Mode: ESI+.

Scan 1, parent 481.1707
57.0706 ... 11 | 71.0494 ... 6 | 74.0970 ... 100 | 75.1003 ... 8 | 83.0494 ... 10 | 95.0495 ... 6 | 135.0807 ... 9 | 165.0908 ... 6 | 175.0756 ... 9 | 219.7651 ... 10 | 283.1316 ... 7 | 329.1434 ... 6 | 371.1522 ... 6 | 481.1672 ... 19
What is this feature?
Low-mass fragments fit 135.0807 C9H11O+, 95.0495 C6H7O+, 83.0494 C5H7O+, 74.0970 C4H12N+, 71.0494 C4H7O+. Retention time: 4.4 min.

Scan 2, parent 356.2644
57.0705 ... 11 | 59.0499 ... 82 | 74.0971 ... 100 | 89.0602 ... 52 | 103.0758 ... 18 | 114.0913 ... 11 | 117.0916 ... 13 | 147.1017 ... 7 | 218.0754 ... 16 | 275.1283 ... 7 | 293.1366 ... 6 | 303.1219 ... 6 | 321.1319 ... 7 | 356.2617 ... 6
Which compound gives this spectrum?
Best ion formula, uncertain: C16H38NO7+. (p = 0.51). Retention time: 4.3 min.
Fragment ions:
  356.2617 precursor
  147.1017 C7H15O3+
  117.0916 C6H13O2+
  103.0758 C5H11O2+
  89.0602 C4H9O2+
  59.0499 C3H7O+
  57.0705 C4H9+

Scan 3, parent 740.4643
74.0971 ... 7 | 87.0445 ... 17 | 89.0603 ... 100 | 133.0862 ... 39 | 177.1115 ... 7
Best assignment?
[M+NH4]+ of C32H66O17, probably HO-PEG16-OH, OCCOCCOCCOCCOCCOCCOCCOCCOCCOCCOCCOCCOCCOCCOCCOCCO. (p = 0.83). Retention time: 4.3 min.
Fragment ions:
  133.0862 C6H13O3+ (piece *CCOCCOCCO)
  89.0603 C4H9O2+ (piece *CCOCCO)
  87.0445 C4H7O2+
Possible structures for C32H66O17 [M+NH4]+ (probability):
  83% HO-PEG16-OH, OCCOCCOCCOCCOCCOCCOCCOCCOCCOCCOCCOCCOCCOCCOCCOCCO
  17% something else

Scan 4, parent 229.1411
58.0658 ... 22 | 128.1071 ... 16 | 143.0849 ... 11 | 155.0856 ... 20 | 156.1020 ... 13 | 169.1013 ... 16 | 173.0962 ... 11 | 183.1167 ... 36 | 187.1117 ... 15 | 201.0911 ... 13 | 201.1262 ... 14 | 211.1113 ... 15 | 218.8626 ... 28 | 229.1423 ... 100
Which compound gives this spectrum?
The ion is C10H22NaO4+. This ion alone may not settle the call. Some main peaks are unassigned, so the spectrum may be mixed. Retention time: 4.4 min.

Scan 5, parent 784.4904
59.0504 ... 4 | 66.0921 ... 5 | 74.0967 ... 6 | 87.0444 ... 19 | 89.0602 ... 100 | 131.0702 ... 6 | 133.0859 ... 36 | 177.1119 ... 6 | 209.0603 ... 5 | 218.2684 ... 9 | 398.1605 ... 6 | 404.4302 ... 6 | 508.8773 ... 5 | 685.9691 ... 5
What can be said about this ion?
[M+NH4]+ of C34H70O18, probably HO-PEG17-OH, OCCOCCOCCOCCOCCOCCOCCOCCOCCOCCOCCOCCOCCOCCOCCOCCOCCO. (p = 0.85). Retention time: 4.4 min.
Fragment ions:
  398.1605 C22H24NO6+
  209.0603 C14H9O2+
  177.1119 C8H17O4+ (piece *CCOCCOCCOCCO)
  133.0859 C6H13O3+ (piece *CCOCCOCCO)
  131.0702 C6H11O3+
  89.0602 C4H9O2+ (piece *CCOCCO)
  87.0444 C4H7O2+
Possible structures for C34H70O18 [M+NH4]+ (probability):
  85% HO-PEG17-OH, OCCOCCOCCOCCOCCOCCOCCOCCOCCOCCOCCOCCOCCOCCOCCOCCOCCO
  15% something else

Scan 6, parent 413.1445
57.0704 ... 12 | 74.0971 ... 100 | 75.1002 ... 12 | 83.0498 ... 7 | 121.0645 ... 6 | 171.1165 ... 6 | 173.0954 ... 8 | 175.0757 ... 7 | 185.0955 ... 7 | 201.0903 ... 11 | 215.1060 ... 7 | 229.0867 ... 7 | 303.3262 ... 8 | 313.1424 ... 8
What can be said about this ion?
The ion is C19H25O10+. A better scan would help confirm this. Some main peaks are unassigned, so the spectrum may be mixed. Retention time: 4.4 min.

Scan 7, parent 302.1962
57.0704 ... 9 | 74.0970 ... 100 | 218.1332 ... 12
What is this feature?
Best ion formula, uncertain: C15H28NO5+. A better scan would help confirm this. (p = 0.77). Retention time: 4.4 min.
Fragment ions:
  74.0970 C4H12N+
  57.0704 C4H9+

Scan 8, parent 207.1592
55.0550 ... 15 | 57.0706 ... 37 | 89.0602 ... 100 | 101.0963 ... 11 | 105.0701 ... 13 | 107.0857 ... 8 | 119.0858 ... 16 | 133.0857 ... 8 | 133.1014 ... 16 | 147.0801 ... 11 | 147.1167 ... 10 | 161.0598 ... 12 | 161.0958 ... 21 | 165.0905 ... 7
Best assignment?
[M+H]+ of C10H22O4; probably Triethylene glycol monobutyl ether, CCCCOCCOCCOCCO or a near isomer. (p = 0.74). Retention time: 4.4 min.
Fragment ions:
  133.0857 C6H13O3+ (C4H10O lost)
  119.0858 C9H11+ (CH12O4 lost)
  107.0857 C8H11+
  105.0701 C8H9+
  101.0963 C6H13O+
  89.0602 C4H9O2+
  57.0706 C4H9+
  55.0550 C4H7+
Possible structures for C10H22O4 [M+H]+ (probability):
  50% Triethylene glycol monobutyl ether, CCCCOCCOCCOCCO
  50% something else

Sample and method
Source given for the study: environmental samples
MS platform: Q Exactive
Sample metadata: setting: CTD cast seawater; material: seawater dissolved organic matter (PPL extract); method: LC-MS/MS positive mode, Q Exactive
Dataset: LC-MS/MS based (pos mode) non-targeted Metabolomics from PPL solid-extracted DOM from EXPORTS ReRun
